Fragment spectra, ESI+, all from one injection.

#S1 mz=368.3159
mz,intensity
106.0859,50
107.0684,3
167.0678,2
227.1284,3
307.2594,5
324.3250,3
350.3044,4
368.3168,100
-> Tentatively the lipid FA 18:2 amide of diethanolamine (C22H41NO3, [M+H]+). This scan alone may not settle the call. Eluted at 382 s.

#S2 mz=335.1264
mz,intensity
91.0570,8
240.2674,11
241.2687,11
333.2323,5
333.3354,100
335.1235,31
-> Ion formula probably C19H20NaO4+. Some main peaks are unassigned, so the spectrum may be mixed. Eluted at 374 s.

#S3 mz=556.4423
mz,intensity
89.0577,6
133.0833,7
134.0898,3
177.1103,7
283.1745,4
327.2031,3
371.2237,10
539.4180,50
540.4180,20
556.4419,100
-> Ion formula probably C28H62NO9+. This scan alone may not settle the call. Eluted at 395 s.

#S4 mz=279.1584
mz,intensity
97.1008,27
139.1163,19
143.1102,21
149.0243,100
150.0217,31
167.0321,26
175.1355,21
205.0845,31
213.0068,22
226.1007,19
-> C16H23O4+; most likely C16H22O4 as [M+H]+. No structure assigned. Eluted at 375 s.

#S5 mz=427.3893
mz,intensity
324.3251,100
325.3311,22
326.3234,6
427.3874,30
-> [M+H]+ of C25H50N2O3; a weak lead is carboxymethyl-dimethyl-[3-(octadecanoylamino)propyl]azanium, CCCCCCCCCCCCCCCCCC(=O)NCCC[N+](C)(C)CC(=O)[O-] or something close to it. Eluted at 385 s.
Candidates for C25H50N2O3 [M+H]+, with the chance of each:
- 68% carboxymethyl-dimethyl-[3-(octadecanoylamino)propyl]azanium, CCCCCCCCCCCCCCCCCC(=O)NCCC[N+](C)(C)CC(=O)[O-]
- 6% CC(C)CCCCCCCCCCCCCCC(=O)NCCC[N+](C)(C)CC(=O)[O-]
- 26% something else

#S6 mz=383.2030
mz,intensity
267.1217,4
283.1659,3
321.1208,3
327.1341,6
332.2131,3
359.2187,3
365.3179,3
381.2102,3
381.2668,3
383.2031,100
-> The ion is C18H32NaO7+. Eluted at 376 s.

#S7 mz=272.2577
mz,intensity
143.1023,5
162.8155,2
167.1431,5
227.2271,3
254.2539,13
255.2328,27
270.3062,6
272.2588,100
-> The ion is C16H34NO2+. Eluted at 365 s.

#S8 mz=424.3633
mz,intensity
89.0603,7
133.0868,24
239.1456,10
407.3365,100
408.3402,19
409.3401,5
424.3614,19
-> [M+NH4]+ of C22H46O6; probably Laureth-5, CCCCCCCCCCCCOCCOCCOCCOCCOCCO or a near isomer. This scan alone may not settle the call. Eluted at 397 s.
Candidates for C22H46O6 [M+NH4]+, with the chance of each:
- 76% Laureth-5, CCCCCCCCCCCCOCCOCCOCCOCCOCCO
- 24% something else

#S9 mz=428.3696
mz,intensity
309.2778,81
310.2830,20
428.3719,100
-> The ion is C25H50NO4+. This scan alone may not settle the call. Eluted at 373 s.

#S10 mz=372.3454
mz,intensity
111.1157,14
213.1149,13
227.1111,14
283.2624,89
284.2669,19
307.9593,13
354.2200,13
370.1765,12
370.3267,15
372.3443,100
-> The ion is C22H46NO3+. This scan alone may not settle the call. Eluted at 368 s.

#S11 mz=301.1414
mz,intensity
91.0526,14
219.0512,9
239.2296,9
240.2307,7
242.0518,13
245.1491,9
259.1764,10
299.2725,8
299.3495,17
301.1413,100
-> Ion formula probably C16H22NaO4+. This scan alone may not settle the call. Eluted at 374 s.

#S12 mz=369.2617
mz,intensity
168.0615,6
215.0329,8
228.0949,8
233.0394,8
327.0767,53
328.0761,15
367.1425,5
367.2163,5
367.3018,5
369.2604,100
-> Ion formula probably C19H38NaO5+. Another ion of the same compound would help confirm this. Eluted at 394 s.

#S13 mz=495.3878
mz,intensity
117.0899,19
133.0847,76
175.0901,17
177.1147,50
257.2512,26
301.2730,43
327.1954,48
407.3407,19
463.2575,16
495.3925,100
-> C26H55O8+; most likely C26H54O8 as [M+H]+. No structure assigned. Eluted at 396 s.

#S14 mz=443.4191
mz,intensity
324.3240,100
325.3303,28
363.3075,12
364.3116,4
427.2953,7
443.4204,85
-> Ion formula probably C26H55N2O3+. This scan alone may not settle the call. Eluted at 364 s.

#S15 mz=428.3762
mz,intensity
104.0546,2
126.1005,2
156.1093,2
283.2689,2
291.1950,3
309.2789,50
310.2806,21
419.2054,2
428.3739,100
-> The ion is C25H50NO4+. This scan alone may not settle the call. Eluted at 372 s.

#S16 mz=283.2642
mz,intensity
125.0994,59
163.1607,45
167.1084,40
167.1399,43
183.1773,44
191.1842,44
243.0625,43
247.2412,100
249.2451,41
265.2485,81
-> C18H35O2+; most likely C18H34O2 as [M+H]+. No structure assigned. Some main peaks are unassigned, so the spectrum may be mixed. Eluted at 385 s.

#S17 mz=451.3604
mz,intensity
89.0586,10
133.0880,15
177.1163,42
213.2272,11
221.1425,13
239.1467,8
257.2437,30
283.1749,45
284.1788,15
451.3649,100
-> C24H51O7+; most likely C24H50O7 as [M+H]+. No structure assigned. Eluted at 396 s.

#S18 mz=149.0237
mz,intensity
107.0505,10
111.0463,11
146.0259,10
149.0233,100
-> Ion formula probably C8H5O3+. Eluted at 375 s.

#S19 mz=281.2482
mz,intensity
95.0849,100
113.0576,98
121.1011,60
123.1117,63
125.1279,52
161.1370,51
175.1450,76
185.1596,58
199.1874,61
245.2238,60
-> Small ions: 121.1011 C9H13+. Eluted at 367 s.

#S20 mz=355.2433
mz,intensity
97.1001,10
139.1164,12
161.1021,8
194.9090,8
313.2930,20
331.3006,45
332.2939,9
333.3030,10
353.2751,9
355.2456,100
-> Small ions: 97.1001 C7H13+. Eluted at 379 s.

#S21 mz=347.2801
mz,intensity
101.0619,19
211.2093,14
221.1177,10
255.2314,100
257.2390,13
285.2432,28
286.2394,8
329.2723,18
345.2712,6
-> Tentatively the lipid MG 16:0;O (C19H38O5, [M+H]+). Eluted at 393 s.

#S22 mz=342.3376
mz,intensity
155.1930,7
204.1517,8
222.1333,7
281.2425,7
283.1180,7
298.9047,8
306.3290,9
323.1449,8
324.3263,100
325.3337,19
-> Ion formula probably C21H44NO2+. Eluted at 373 s.
Candidates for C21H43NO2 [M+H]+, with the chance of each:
- 9% 12-hydroxy-N-propyloctadecanamide, CCCCCCC(O)CCCCCCCCCCC(=O)NCCC
- 4% 12-hydroxy-N-propan-2-yloctadecanamide, CCCCCCC(O)CCCCCCCCCCC(=O)NC(C)C
- 87% something else

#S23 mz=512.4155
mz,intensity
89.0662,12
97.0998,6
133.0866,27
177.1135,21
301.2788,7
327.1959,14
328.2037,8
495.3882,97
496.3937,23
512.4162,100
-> The ion is C26H58NO8+. Class: Organooxygen compounds. This scan alone may not settle the call. Eluted at 396 s.

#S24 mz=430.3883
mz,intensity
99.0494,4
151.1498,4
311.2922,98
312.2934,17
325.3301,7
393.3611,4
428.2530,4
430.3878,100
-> Ion formula probably C25H52NO4+. This scan alone may not settle the call. Eluted at 389 s.

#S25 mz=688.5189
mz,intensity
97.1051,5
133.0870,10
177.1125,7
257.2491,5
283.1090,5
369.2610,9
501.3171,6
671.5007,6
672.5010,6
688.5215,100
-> Ion formula probably C34H74NO12+. Eluted at 393 s.

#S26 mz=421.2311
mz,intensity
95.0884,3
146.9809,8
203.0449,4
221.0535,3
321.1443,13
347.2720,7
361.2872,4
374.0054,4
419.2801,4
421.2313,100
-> [M+Na]+ of C18H39O7P; best candidate, uncertain: Tri(butoxyethyl)phosphate, CCCCOCCOP(=O)(OCCOCCCC)OCCOCCCC. Class: Organic phosphoric acids and derivatives. Eluted at 367 s.
Candidates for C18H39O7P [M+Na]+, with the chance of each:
- 62% Tri(butoxyethyl)phosphate, CCCCOCCOP(=O)(OCCOCCCC)OCCOCCCC
- 38% something else

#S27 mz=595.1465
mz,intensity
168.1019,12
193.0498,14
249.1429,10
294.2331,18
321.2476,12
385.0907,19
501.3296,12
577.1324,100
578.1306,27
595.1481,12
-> Ion formula probably C30H27O13+. This scan alone may not settle the call. Eluted at 365 s.

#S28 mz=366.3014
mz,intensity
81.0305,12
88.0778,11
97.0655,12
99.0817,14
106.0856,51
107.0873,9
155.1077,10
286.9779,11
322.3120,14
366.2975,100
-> Tentatively the lipid FA 18:3 amide of diethanolamine (C22H39NO3, [M+H]+). Eluted at 363 s.

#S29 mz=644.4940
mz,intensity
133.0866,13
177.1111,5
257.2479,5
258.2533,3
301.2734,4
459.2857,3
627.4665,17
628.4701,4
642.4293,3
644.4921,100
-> [M+NH4]+ of C32H66O11; a weak lead is CCCCCCCCCCCCOCCOCCOCCOCCOCCOCCOCCOCCOCCOCCO or something close to it. Eluted at 393 s.
Candidates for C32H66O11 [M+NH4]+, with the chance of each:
- 68% CCCCCCCCCCCCOCCOCCOCCOCCOCCOCCOCCOCCOCCOCCO
- 32% something else

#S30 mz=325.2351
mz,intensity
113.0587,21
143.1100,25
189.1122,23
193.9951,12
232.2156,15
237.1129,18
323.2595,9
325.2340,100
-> Ion formula probably C17H34NaO4+. This scan alone may not settle the call. Eluted at 389 s.

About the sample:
Source: Homo sapiens
Acquired on: maXis
Preparation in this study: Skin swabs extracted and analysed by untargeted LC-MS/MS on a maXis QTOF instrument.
Material: skin swab
Clinical group: psoriasis
Title: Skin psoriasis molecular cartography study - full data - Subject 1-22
